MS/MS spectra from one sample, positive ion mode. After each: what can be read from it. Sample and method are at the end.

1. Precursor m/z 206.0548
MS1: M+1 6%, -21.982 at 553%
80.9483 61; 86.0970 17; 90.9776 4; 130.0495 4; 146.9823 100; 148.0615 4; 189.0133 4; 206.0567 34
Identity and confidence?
[M+Na]+ of C5H14NO4P, probably Phosphocholine, C[N+](C)(C)CCOP(=O)([O-])O. Likely class: Organic phosphoric acids and derivatives. tR 1.3 min. Energy setting: 30.
Peak assignments: 86.0970 C5H12N+; 146.9823 C2H5NaO4P+ (C3H9N lost); 206.0567 precursor
Ranked candidates for C5H14NO4P [M+Na]+: Phosphocholine, C[N+](C)(C)CCOP(=O)([O-])O, p=0.73; none of these, p=0.27

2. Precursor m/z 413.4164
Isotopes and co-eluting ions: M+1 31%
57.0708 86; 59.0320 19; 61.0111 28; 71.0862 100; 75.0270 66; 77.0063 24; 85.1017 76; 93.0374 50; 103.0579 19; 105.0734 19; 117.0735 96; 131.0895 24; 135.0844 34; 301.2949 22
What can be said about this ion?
Low-mass fragments fit 85.1017 C6H13+, 71.0862 C5H11+. tR 0.9 min. Energy setting: 30.

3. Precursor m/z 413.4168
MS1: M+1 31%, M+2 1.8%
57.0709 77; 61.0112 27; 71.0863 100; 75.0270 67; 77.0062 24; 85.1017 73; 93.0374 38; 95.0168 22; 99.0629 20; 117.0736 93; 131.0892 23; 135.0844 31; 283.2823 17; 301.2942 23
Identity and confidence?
Low-mass fragments fit 85.1017 C6H13+, 71.0863 C5H11+. tR 1.5 min. Energy setting: 30.

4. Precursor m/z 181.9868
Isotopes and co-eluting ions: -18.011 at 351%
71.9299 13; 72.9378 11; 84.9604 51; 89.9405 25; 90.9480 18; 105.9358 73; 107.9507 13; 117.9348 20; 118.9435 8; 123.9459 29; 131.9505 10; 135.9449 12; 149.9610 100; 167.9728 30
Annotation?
Likely inorganic or metal-containing ion. tR 1.0 min. Energy setting: 30.

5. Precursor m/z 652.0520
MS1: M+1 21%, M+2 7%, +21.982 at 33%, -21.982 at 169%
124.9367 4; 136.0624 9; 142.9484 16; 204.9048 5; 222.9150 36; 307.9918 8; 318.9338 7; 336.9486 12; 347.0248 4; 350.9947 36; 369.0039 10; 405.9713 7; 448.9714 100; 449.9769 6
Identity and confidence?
Likely inorganic or metal-containing ion. tR 1.5 min. Energy setting: 30.

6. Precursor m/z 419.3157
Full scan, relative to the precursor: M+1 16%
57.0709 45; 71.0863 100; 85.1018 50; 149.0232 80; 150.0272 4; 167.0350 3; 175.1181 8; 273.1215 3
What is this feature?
Low-mass fragments fit 85.1018 C6H13+, 71.0863 C5H11+. tR 1.7 min. Energy setting: 30.

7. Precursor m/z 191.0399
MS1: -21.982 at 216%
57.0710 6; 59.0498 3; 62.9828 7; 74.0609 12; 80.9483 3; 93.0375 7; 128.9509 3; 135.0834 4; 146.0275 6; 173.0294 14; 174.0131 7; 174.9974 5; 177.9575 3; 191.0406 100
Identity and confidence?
Mass differences fit H2O to 173.0294. Low-mass fragments fit 59.0498 C3H7O+. tR 1.3 min. Energy setting: 30.

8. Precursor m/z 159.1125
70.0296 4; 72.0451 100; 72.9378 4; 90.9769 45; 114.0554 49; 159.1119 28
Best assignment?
Tentatively N,N-dimethylmorpholine-4-carboxamide, CN(C)C(=O)N1CCOCC1 (C7H14N2O2, [M+H]+). tR 1.4 min. Energy setting: 30.
Peak assignments: 72.0451 C3H6NO+ (C4H9NO lost); 114.0554 C5H8NO2+ (C2H7N lost); 159.1119 precursor
Ranked candidates for C7H14N2O2 [M+H]+: N,N-dimethylmorpholine-4-carboxamide, CN(C)C(=O)N1CCOCC1, p=0.51; none of these, p=0.49

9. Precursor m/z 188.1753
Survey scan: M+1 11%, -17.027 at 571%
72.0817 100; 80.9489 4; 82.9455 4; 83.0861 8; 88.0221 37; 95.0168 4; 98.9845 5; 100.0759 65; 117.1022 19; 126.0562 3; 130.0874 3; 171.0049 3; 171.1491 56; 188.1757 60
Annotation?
Tentatively N1-Acetylspermidine, CC(=O)NCCCNCCCCN (C9H21N3O, [M+H]+). Likely class: Carboximidic acids and derivatives. tR 1.4 min. Energy setting: 30.
Peak assignments: 72.0817 C4H10N+; 83.0861 C6H11+; 100.0759 C5H10NO+ (C4H12N2 lost); 117.1022 C5H13N2O+ (C4H9N lost); 171.1491 C9H19N2O+ (NH3 lost); 188.1757 precursor
Ranked candidates for C9H21N3O [M+H]+: N1-Acetylspermidine, CC(=O)NCCCNCCCCN, p=0.68; none of these, p=0.32

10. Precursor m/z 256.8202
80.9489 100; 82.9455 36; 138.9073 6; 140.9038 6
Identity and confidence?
Likely inorganic or metal-containing ion. tR 1.3 min. Energy setting: 30.

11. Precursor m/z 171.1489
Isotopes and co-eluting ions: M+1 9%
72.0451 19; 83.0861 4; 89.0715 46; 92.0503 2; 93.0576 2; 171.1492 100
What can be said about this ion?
Tentatively 3-Cyclohexyl-1,1-dimethylurea, CN(C)C(=O)NC1CCCCC1 (C9H18N2O, [M+H]+). tR 1.5 min. Energy setting: 30.
Peak assignments: 72.0451 C3H6NO+ (C6H13N lost); 83.0861 C6H11+ (C3H8N2O lost); 89.0715 C3H9N2O+ (C6H10 lost); 171.1492 precursor
Ranked candidates for C9H18N2O [M+H]+: 3-Cyclohexyl-1,1-dimethylurea, CN(C)C(=O)NC1CCCCC1, p=0.66; none of these, p=0.34

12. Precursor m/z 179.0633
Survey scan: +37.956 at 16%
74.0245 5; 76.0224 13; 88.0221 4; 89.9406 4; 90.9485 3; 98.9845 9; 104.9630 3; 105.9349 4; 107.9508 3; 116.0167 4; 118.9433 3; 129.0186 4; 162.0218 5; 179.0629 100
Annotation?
Likely inorganic or metal-containing ion. A better scan would help confirm this. tR 1.8 min. Energy setting: 30.

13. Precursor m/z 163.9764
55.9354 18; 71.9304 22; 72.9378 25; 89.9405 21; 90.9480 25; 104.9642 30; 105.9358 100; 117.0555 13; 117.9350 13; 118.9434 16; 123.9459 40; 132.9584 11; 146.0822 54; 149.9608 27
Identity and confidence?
Likely inorganic or metal-containing ion. tR 1.6 min. Energy setting: 30.

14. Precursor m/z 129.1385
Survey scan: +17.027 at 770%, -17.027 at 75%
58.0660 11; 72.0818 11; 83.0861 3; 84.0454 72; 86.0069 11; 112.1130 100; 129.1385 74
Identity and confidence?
C7H17N2+; most likely C7H16N2 as [M+H]+. No structure assigned. A better scan would help confirm this. tR 0.9 min. Energy setting: 30.
Peak assignments: 58.0660 C3H8N+ (C4H9N lost); 72.0818 C4H10N+ (C3H7N lost); 112.1130 C7H14N+ (NH3 lost); 129.1385 precursor
Ranked candidates for C7H16N2 [M+H]+: 3-pyrrolidin-1-ylpropan-1-amine, NCCCN1CCCC1, p=0.21; none of these, p=0.79

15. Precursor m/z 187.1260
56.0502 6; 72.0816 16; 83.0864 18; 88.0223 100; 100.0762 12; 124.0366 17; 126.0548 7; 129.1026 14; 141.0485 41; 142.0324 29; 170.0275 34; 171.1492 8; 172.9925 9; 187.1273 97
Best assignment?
Tentative composition C9H19N2S+. A better scan would help confirm this. tR 1.7 min. Energy setting: 30.

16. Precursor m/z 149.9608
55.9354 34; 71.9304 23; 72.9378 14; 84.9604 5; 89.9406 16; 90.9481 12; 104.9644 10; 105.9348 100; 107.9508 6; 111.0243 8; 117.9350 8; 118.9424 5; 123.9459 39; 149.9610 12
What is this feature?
Likely inorganic or metal-containing ion. tR 0.9 min. Energy setting: 30.

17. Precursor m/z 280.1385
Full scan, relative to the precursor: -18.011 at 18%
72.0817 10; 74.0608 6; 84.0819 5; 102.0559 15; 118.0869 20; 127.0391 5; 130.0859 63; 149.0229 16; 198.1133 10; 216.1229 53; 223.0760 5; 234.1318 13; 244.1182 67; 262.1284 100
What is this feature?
C11H22NO7+; most likely C11H21NO7 as [M+H]+. No structure assigned. Likely class: Carboxylic acids and derivatives. tR 1.8 min. Energy setting: 30.
Peak assignments: 72.0817 C4H10N+; 74.0608 C3H8NO+; 84.0819 C5H10N+; 102.0559 C4H8NO2+; 118.0869 C5H12NO2+; 127.0391 C6H7O3+; 130.0859 C6H12NO2+; 198.1133 C10H16NO3+ (CH6O4 lost); 216.1229 C10H18NO4+ (CH2O2 + H2O lost); 244.1182 C11H18NO5+ (2 H2O lost)
Ranked candidates for C11H21NO7 [M+H]+: N-(1-Deoxy-1-fructosyl)valine, CC(C)C(NCC1(O)OC(CO)C(O)C1O)C(=O)O, p=0.15; CC(C)C(NCC(=O)C(O)C(O)C(O)CO)C(=O)O, p=0.08; N-(1-deoxy-fructopyranos-1-yl)-valine betaine, CC(C)C(NCC1(O)OCC(O)C(O)C1O)C(=O)O, p=0.07; none of these, p=0.70

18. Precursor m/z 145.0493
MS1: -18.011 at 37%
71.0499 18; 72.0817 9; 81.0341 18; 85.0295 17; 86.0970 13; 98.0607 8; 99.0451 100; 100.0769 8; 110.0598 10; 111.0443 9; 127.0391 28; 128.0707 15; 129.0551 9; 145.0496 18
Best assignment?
Mass differences fit H2O to 127.0391, CH2O2 to 99.0451, CH2O2 + H2O to 81.0341, C2H2O3 to 71.0499. Low-mass fragments fit 129.0551 C6H9O3+, 127.0391 C6H7O3+, 111.0443 C6H7O2+, 81.0341 C5H5O+, 71.0499 C4H7O+. tR 1.7 min. Energy setting: 30.

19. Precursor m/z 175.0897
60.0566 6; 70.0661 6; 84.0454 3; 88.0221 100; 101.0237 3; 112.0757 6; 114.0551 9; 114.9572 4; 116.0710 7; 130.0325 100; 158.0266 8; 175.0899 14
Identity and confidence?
C7H15N2OS+; most likely C7H14N2OS as [M+H]+. No structure assigned. tR 1.5 min. Energy setting: 30.
Peak assignments: 70.0661 C4H8N+; 88.0221 C3H6NS+ (C4H9NO lost); 112.0757 C6H10NO+ (CH5NS lost); 130.0325 C5H8NOS+ (C2H7N lost); 175.0899 precursor
Ranked candidates for C7H14N2OS [M+H]+: N,N-dimethylmorpholine-4-carbothioamide, CN(C)C(=S)N1CCOCC1, p=0.36; none of these, p=0.64

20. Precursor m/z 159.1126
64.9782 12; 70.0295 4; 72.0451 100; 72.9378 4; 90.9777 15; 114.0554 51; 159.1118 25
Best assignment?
[M+H]+ of C7H14N2O2; a weak lead is N,N-dimethylmorpholine-4-carboxamide, CN(C)C(=O)N1CCOCC1 or something close to it. tR 1.6 min. Energy setting: 30.
Peak assignments: 72.0451 C3H6NO+ (C4H9NO lost); 114.0554 C5H8NO2+ (C2H7N lost); 159.1118 precursor
Ranked candidates for C7H14N2O2 [M+H]+: N,N-dimethylmorpholine-4-carboxamide, CN(C)C(=O)N1CCOCC1, p=0.39; none of these, p=0.61

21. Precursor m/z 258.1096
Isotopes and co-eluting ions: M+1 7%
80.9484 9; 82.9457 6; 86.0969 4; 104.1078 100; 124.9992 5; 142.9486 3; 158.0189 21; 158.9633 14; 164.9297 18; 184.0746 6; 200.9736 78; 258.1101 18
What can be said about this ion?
The ion is C8H21NO6P+. Much of the strong signal is not assigned to this ion. tR 1.5 min. Energy setting: 30.

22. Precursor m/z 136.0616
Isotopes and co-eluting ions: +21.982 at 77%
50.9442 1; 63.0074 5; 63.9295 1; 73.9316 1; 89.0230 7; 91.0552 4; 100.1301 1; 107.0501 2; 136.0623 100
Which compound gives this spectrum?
The ion is C5H6N5+. tR 1.7 min. Energy setting: 30.

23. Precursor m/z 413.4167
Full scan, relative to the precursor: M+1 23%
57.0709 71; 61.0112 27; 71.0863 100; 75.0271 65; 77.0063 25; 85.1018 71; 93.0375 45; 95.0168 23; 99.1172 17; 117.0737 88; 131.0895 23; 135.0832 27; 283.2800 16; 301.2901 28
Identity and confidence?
Low-mass fragments fit 99.1172 C7H15+, 85.1018 C6H13+, 71.0863 C5H11+. tR 1.7 min. Energy setting: 30.

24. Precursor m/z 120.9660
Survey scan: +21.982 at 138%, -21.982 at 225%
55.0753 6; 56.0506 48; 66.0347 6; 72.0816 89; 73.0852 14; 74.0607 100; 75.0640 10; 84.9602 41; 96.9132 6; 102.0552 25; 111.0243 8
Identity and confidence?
Unknown. tR 1.6 min. Energy setting: 30.

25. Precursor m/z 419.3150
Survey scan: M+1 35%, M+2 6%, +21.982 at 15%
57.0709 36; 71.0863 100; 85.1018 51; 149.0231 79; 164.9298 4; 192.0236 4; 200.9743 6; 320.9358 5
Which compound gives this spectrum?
Low-mass fragments fit 85.1018 C6H13+, 71.0863 C5H11+. tR 1.5 min. Energy setting: 30.

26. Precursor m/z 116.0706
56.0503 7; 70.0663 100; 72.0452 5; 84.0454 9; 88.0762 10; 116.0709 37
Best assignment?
C5H10NO2+; most likely C5H9NO2 as [M+H]+. No structure assigned. tR 1.7 min. Energy setting: 30.
Peak assignments: 56.0503 C3H6N+ (C2H4O2 lost); 70.0663 C4H8N+ (CH2O2 lost); 72.0452 C3H6NO+ (C2H4O lost); 84.0454 C4H6NO+ (CH4O lost); 88.0762 C4H10NO+ (CO lost); 116.0709 precursor

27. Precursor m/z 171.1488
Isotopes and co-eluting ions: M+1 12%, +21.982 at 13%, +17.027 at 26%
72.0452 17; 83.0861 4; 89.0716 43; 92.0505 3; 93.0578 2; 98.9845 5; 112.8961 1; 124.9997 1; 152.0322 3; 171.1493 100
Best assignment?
Tentatively 3-Cyclohexyl-1,1-dimethylurea, CN(C)C(=O)NC1CCCCC1 (C9H18N2O, [M+H]+). tR 1.3 min. Energy setting: 30.
Peak assignments: 72.0452 C3H6NO+ (C6H13N lost); 83.0861 C6H11+ (C3H8N2O lost); 89.0716 C3H9N2O+ (C6H10 lost); 92.0505 C6H6N+ (C3H13NO lost); 171.1493 precursor
Ranked candidates for C9H18N2O [M+H]+: 3-Cyclohexyl-1,1-dimethylurea, CN(C)C(=O)NC1CCCCC1, p=0.64; none of these, p=0.36

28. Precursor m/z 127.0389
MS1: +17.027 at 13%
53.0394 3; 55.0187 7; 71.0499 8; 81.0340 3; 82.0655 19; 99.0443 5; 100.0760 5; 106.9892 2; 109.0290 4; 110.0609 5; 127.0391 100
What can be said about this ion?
The ion is C6H7O3+. tR 1.7 min. Energy setting: 30.

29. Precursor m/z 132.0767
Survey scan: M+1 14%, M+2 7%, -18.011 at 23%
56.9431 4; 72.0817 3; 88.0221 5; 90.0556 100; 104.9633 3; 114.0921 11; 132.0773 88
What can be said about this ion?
[M+H]+ of C4H9N3O2, probably Creatine, CN(CC(=O)O)C(=N)N. Likely class: Carboxylic acids and derivatives. tR 1.5 min. Energy setting: 30.
Peak assignments: 90.0556 C3H8NO2+ (CH2N2 lost); 132.0773 precursor
Ranked candidates for C4H9N3O2 [M+H]+: Creatine, CN(CC(=O)O)C(=N)N, p=0.78; none of these, p=0.22

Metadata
Sample origin: Homo sapiens
Acquired on: Agilent 6545 QTOF
Preparation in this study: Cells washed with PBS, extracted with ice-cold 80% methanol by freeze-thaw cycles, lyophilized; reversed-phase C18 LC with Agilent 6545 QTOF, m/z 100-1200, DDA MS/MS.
Material: breast cancer cells
Genotype: KDM2B knockdown (shKDM2B)
Strain: MDA-MB-231
Extract: 80% methanol
Sample: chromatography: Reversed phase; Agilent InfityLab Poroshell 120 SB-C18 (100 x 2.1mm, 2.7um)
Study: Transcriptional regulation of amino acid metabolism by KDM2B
